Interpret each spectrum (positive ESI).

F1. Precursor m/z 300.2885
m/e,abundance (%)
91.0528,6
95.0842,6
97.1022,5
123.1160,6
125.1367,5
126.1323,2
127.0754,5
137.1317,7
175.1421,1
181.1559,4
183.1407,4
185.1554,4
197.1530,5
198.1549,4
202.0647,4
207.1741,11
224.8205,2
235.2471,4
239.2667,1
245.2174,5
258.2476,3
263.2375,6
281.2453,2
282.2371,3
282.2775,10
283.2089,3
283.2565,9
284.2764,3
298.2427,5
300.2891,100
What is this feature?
Tentative composition C18H38NO2+. RT 408 s.

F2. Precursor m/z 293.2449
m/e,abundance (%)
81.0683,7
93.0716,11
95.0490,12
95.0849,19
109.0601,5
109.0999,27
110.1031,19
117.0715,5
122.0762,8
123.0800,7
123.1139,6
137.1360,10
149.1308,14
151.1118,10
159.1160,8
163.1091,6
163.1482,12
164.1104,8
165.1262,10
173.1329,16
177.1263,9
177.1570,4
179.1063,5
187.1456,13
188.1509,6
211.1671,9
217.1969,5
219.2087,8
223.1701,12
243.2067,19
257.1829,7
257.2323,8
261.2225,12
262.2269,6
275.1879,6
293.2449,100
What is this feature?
Tentative composition C19H33O2+. RT 408 s.

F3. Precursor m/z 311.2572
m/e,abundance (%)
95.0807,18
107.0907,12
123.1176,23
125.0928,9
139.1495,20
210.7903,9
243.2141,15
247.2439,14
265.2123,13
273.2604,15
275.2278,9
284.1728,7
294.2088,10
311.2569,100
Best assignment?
Tentative composition C19H35O3+. RT 408 s.

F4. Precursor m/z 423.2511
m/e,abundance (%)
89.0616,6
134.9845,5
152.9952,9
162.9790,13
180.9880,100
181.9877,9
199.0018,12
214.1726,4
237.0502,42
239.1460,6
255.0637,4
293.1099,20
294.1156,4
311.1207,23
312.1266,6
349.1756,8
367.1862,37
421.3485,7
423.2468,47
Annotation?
Likely dibutyl 2-dibutoxyphosphorylbutanedioate, CCCCOC(=O)CC(C(=O)OCCCC)P(=O)(OCCCC)OCCCC (C20H39O7P, [M+H]+). RT 409 s.
Candidates for C20H39O7P [M+H]+, with the chance of each: dibutyl 2-dibutoxyphosphorylbutanedioate, CCCCOC(=O)CC(C(=O)OCCCC)P(=O)(OCCCC)OCCCC 0.75 | something else 0.25
Assigned peaks: 134.9845 C3H4O4P+ | 152.9952 C3H6O5P+ | 162.9790 C4H4O5P+ | 180.9880 C4H6O6P+ | 237.0502 C8H14O6P+ loss of C12H26O | 255.0637 C8H16O7P+ loss of C12H24 | 349.1756 C16H30O6P+ loss of C4H10O | 367.1862 C16H32O7P+ loss of C4H8 | 423.2468 precursor

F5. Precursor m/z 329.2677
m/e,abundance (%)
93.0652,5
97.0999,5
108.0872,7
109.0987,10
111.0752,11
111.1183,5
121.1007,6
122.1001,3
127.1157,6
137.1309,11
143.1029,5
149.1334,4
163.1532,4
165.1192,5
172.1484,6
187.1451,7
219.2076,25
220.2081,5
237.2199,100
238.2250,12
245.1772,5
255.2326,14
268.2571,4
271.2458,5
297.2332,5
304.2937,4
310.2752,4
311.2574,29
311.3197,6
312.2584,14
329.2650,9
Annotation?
Likely the lipid MG 16:1 (C19H36O4, [M+H]+). RT 409 s.
Assigned peaks: 97.0999 C7H13+ | 121.1007 C9H13+ | 149.1334 C11H17+ loss of C8H20O4 | 237.2199 C16H29O+ loss of C3H8O3 | 255.2326 C16H31O2+ loss of C3H6O2 | 311.2574 C19H35O3+ loss of H2O | 329.2650 precursor

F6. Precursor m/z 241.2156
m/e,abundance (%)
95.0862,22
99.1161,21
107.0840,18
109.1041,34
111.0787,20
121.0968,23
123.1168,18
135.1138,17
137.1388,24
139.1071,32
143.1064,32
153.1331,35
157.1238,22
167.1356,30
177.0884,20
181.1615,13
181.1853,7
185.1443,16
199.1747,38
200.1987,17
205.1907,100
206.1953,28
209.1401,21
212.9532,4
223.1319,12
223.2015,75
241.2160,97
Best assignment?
Ion C15H29O2+, likely [M+H]+ of C15H28O2; structure open. RT 409 s.

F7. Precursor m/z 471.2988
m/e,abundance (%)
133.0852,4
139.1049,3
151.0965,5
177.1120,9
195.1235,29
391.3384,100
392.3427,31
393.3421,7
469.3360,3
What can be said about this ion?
[M+H]+ of C22H46O8S; a weak lead is CCCCCCCCCCCCCCOCCOCCOCCOCCOS(=O)(=O)O or something close to it. Class: Organic sulfuric acids and derivatives. RT 410 s.
Candidates for C22H46O8S [M+H]+, with the chance of each: CCCCCCCCCCCCCCOCCOCCOCCOCCOS(=O)(=O)O 0.70 | something else 0.30
Assigned peaks: 151.0965 C6H15O4+ | 177.1120 C8H17O4+ | 195.1235 C8H19O5+ | 391.3384 C22H47O5+ loss of SO3

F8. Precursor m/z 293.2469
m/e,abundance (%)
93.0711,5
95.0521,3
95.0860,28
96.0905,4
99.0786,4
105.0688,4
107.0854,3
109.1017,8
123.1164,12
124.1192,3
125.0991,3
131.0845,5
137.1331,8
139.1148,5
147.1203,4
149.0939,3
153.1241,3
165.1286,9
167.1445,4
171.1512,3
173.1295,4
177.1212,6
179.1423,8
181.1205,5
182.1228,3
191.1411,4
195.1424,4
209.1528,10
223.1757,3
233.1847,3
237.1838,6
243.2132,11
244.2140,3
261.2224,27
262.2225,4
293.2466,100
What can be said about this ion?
A weak lead: FA 18:3 methyl ester, C19H32O2, [M+H]+. RT 410 s.
Assigned peaks: 95.0860 C7H11+ loss of C12H22O2 | 105.0688 C8H9+ loss of C11H24O2 | 107.0854 C8H11+ loss of C11H22O2 | 109.1017 C8H13+ loss of C11H20O2 | 123.1164 C9H15+ loss of C10H18O2 | 131.0845 C10H11+ loss of C9H22O2 | 137.1331 C10H17+ loss of C9H16O2 | 179.1423 C12H19O+ loss of C7H14O | 209.1528 C13H21O2+ loss of C6H12 | 237.1838 C15H25O2+ loss of C4H8 | 261.2224 C18H29O+ loss of CH4O | 293.2466 precursor

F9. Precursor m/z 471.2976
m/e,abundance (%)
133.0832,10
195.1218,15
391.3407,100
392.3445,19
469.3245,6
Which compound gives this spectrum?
Tentative composition C22H47O8S+. This ion alone may not settle the call. RT 411 s.
Assigned peaks: 195.1218 C8H19O5+ | 391.3407 C22H47O5+ loss of SO3

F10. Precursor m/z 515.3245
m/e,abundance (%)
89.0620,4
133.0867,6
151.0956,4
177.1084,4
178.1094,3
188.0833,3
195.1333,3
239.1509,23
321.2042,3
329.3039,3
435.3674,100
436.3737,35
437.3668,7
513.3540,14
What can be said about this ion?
Tentative composition C24H51O9S+. A better scan would help confirm this. RT 414 s.
Candidates for C24H50O9S [M+H]+, with the chance of each: CCCCCCCCCCCCCCOCCOCCOCCOCCOCCOS(=O)(=O)O 0.24 | something else 0.76
Assigned peaks: 133.0867 C6H13O3+ | 435.3674 C24H51O6+ loss of SO3

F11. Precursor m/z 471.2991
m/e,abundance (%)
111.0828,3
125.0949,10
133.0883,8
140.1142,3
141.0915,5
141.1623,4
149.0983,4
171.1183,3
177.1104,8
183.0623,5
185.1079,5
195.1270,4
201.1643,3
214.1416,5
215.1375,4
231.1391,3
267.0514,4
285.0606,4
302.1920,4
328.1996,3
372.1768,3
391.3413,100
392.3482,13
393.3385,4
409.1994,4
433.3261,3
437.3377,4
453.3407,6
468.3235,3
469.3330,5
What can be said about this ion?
[M+H]+ of C22H46O8S; a weak lead is CCCCCCCCCCCCCCOCCOCCOCCOCCOS(=O)(=O)O or something close to it. Class: Organic sulfuric acids and derivatives. A better scan would help confirm this. RT 414 s.
Candidates for C22H46O8S [M+H]+, with the chance of each: CCCCCCCCCCCCCCOCCOCCOCCOCCOS(=O)(=O)O 0.65 | something else 0.35
Assigned peaks: 125.0949 C8H13O+ | 141.0915 C8H13O2+ | 141.1623 C10H21+ | 149.0983 C7H17OS+ | 391.3413 C22H47O5+ loss of SO3

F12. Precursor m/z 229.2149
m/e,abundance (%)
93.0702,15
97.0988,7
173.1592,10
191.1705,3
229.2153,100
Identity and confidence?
Tentative composition C14H29O2+. RT 415 s.

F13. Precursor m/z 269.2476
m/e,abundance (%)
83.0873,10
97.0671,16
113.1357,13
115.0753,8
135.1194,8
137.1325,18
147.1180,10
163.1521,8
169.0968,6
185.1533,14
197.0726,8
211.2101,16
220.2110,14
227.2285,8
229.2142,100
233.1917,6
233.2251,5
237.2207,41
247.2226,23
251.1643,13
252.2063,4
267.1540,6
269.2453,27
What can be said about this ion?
Ion C17H33O2+, likely [M+H]+ of C17H32O2; structure open. RT 417 s.
Candidates for C17H32O2 [M+H]+, with the chance of each: cyclopropyl tetradecanoate, CCCCCCCCCCCCCC(=O)OC1CC1 0.17 | prop-1-en-2-yl tetradecanoate, C=C(C)OC(=O)CCCCCCCCCCCCC 0.08 | something else 0.75
Assigned peaks: 115.0753 C6H11O2+ loss of C11H22 | 137.1325 C10H17+ loss of C7H16O2 | 185.1533 C11H21O2+ loss of C6H12 | 229.2142 C14H29O2+ loss of C3H4 | 233.2251 C17H29+ loss of 2 H2O | 237.2207 C16H29O+ loss of CH4O | 269.2453 precursor

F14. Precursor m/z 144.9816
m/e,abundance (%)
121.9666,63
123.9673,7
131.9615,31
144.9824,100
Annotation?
Likely inorganic or metal-containing ion. RT 417 s.

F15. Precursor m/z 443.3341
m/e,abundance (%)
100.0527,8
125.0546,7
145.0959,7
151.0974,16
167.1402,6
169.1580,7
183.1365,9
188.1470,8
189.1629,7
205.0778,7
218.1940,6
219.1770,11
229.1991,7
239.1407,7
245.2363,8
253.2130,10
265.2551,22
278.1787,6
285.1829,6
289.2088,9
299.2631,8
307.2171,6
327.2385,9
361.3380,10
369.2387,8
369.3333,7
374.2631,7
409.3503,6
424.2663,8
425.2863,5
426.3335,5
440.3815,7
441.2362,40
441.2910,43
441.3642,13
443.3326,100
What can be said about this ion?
Tentative composition C23H48NaO6+. This ion alone may not settle the call. RT 418 s.

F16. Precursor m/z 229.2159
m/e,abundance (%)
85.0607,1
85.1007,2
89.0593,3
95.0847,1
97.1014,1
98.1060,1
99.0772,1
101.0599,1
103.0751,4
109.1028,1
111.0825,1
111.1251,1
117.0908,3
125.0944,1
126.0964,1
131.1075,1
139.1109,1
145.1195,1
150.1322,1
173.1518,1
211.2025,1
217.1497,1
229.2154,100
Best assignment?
Ion C14H29O2+, likely [M+H]+ of C14H28O2; structure open. Class: Fatty Acyls. A better scan would help confirm this. RT 419 s.
Assigned peaks: 85.1007 C6H13+ loss of C8H16O2 | 95.0847 C7H11+ loss of C7H18O2 | 97.1014 C7H13+ loss of C7H16O2 | 101.0599 C5H9O2+ loss of C9H20 | 103.0751 C5H11O2+ loss of C9H18 | 117.0908 C6H13O2+ loss of C8H16 | 131.1075 C7H15O2+ loss of C7H14 | 229.2154 precursor

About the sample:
Source: Homo sapiens
Mass spectrometer: maXis
Preparation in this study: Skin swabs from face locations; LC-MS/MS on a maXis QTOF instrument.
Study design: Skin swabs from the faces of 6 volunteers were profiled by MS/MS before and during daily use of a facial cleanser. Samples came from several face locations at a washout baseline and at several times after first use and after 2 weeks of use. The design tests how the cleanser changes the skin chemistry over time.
Sample: material: facial skin swab; time: day 1, 24 hours after first use; treatment: Colgate facial cleanser
Study: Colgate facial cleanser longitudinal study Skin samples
Keywords: Facial cleanser, skin, temporal
